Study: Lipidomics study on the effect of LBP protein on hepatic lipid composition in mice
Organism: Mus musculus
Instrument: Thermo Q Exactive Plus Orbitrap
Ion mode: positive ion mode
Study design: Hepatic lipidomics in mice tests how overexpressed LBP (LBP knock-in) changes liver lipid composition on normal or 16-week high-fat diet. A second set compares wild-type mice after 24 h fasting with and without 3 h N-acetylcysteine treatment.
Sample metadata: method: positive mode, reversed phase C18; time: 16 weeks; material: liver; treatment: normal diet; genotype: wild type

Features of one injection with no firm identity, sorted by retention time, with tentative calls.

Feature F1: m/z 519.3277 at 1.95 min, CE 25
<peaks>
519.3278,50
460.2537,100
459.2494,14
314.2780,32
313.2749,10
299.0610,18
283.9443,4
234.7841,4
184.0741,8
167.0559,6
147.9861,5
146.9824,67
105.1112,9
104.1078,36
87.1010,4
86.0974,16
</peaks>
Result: Ion formula C24H50NNaO7P+; adduct and structure open. What was isolated is the M+1 isotope of that ion.

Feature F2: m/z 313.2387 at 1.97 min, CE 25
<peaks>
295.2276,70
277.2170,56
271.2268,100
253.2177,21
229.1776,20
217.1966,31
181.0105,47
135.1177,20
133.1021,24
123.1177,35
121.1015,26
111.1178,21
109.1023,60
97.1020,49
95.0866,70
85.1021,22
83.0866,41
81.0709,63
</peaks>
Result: Ion formula C18H33O4+; adduct and structure open. Confidence 0.98. The spectrum may be mixed.
Peak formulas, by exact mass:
  253.2177 C16H29O2+ (loss of C2H4O2)
  217.1966 C16H25+ (loss of C2H8O4)
  135.1177 C10H15+
  133.1021 C10H13+
  123.1177 C9H15+
  121.1015 C9H13+
  111.1178 C8H15+
  109.1023 C8H13+
  97.1020 C7H13+
  95.0866 C7H11+
  85.1021 C6H13+
  83.0866 C6H11+
  81.0709 C6H9+

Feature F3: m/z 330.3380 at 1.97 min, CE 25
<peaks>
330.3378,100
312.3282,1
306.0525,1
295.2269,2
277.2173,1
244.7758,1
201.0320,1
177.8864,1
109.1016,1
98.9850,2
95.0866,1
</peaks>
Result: Tentative composition C20H44NO2+. A better scan would help confirm this.

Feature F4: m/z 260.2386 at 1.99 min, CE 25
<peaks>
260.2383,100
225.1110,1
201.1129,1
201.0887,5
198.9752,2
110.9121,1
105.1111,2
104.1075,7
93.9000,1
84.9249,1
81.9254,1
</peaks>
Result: Tentative composition C18H30N+. Another ion of the same compound would help confirm this.

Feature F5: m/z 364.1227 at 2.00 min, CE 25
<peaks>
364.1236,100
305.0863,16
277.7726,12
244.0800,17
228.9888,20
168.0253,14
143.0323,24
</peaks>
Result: Tentative composition C12H23NNaO10+. Confidence 0.66.
Peak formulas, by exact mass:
  364.1236 precursor
  305.0863 C10H18NaO9+ (loss of C2H5NO)
  143.0323 C4H8NaO4+

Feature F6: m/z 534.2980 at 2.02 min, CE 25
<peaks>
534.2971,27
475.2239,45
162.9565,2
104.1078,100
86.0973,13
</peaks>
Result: Likely the lipid LPC 16:0 (C24H50NO7P, [M+K]+). Confidence 0.82.
Peak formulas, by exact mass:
  534.2971 precursor
  104.1078 C5H14NO+
  86.0973 C5H12N+

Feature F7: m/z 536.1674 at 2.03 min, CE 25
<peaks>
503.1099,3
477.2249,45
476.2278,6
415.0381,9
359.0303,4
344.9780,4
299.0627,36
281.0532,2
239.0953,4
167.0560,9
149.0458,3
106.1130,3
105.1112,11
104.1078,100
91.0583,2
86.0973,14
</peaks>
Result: Reads as siloxane background ion. A better scan would help confirm this. Confidence 0.93. The spectrum may be mixed.

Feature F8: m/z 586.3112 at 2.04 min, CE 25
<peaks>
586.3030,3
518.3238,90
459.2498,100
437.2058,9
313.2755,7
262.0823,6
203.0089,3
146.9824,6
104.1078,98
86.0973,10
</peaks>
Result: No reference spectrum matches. Formula: undetermined. Small ions: 104.1078 C5H14NO+, 86.0973 C5H12N+. Possible markers: 104.1078 (choline).
